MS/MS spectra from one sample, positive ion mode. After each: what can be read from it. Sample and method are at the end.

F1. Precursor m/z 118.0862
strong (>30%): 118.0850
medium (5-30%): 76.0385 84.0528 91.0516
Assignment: Ion formula C5H12NO2+; adduct and structure open. Retention time: 1.8 min.

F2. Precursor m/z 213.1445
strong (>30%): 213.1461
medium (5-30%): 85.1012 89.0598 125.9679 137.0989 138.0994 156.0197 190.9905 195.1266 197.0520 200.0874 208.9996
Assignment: Tentative composition C10H22NaO3+. This ion alone may not settle the call. Retention time: 4.1 min.

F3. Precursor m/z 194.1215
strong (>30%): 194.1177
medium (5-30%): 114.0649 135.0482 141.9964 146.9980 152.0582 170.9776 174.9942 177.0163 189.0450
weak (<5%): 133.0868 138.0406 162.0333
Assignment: Neutral losses: C3H9N to 135.0482. Retention time: 2.1 min.

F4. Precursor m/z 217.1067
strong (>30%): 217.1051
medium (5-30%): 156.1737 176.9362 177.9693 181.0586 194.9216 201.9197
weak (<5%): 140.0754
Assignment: Tentative composition C10H17O5+. A better scan would help confirm this. Retention time: 2.8 min.

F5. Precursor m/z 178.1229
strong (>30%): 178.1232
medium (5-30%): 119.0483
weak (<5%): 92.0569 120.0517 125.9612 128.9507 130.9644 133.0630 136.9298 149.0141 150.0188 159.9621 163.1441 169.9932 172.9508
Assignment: Tentative composition C11H16NO+. Retention time: 2.1 min.

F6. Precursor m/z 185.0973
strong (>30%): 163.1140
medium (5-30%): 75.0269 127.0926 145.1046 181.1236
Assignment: Tentative composition C8H18NaOS+. This ion alone may not settle the call. Much of the strong signal is not assigned to this ion. Retention time: 4.2 min.

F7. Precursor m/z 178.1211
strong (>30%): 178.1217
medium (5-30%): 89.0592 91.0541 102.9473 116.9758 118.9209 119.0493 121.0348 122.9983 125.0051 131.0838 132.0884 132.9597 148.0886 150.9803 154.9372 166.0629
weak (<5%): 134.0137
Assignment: Fragments with one fitting formula: 91.0541 C7H7+. Retention time: 3.2 min.

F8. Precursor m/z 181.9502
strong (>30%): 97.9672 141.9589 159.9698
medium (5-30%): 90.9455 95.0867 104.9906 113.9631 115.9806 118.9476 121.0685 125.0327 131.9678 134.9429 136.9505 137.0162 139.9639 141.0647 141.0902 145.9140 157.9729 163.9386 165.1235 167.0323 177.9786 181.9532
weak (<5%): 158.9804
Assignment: Likely inorganic or metal-containing ion. Retention time: 0.7 min.

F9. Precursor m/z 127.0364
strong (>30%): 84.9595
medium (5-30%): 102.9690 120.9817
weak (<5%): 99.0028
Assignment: Likely inorganic or metal-containing ion. Retention time: 0.7 min.

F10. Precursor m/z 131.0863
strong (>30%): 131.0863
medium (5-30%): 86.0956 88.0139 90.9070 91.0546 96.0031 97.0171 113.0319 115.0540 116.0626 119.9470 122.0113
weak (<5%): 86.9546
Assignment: Fragments with one fitting formula: 115.0540 C9H7+, 91.0546 C7H7+. Retention time: 3.4 min.

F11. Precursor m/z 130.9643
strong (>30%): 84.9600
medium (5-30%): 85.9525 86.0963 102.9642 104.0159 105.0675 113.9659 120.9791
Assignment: Likely inorganic or metal-containing ion. Retention time: 1.4 min.

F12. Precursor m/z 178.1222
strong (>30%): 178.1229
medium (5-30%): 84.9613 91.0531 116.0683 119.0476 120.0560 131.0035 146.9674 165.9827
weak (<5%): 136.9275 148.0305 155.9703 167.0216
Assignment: Ion formula C11H16NO+; adduct and structure open. Retention time: 2.9 min.

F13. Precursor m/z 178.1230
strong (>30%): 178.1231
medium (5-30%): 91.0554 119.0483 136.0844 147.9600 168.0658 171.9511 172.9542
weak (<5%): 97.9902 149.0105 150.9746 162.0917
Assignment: Likely formula C11H15NO ([M+H]+, ion C11H16NO+). Retention time: 3.4 min.

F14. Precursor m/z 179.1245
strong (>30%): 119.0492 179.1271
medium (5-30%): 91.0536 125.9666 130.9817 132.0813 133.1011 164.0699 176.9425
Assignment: No confident match or formula. Retention time: 4.1 min.

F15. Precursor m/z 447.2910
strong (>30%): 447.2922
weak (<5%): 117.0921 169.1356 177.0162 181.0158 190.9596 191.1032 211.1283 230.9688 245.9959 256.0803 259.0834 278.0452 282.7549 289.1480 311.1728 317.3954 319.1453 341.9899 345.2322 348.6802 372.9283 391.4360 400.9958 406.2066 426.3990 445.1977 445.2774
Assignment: Tentative composition C21H44NaO8+. This ion alone may not settle the call. Retention time: 4.2 min.

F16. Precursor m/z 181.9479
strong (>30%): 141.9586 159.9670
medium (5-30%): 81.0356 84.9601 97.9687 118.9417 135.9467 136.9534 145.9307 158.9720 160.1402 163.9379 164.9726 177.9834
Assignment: Likely inorganic or metal-containing ion. Retention time: 0.7 min.

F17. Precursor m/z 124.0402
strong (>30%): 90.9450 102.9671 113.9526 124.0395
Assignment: Tentative composition C6H6NO2+. A better scan would help confirm this. Retention time: 3.9 min.

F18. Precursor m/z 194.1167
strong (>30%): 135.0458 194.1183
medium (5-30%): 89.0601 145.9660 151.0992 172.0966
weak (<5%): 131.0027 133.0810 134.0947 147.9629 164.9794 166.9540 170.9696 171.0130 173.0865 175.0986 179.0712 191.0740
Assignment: Tentative composition C11H16NO2+. A better scan would help confirm this. Retention time: 2.1 min.

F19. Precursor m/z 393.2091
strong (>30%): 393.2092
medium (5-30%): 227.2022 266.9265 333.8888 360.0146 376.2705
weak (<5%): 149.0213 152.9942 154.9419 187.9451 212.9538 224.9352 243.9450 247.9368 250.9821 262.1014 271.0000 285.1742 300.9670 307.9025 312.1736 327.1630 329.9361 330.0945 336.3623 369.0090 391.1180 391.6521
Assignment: Ion formula C16H34NaO9+; adduct and structure open. This ion alone may not settle the call. Retention time: 2.8 min.

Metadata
MS platform: maXis
Study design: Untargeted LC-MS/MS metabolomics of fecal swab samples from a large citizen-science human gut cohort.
Run type: blank
Study: AmericanGut3K dataset
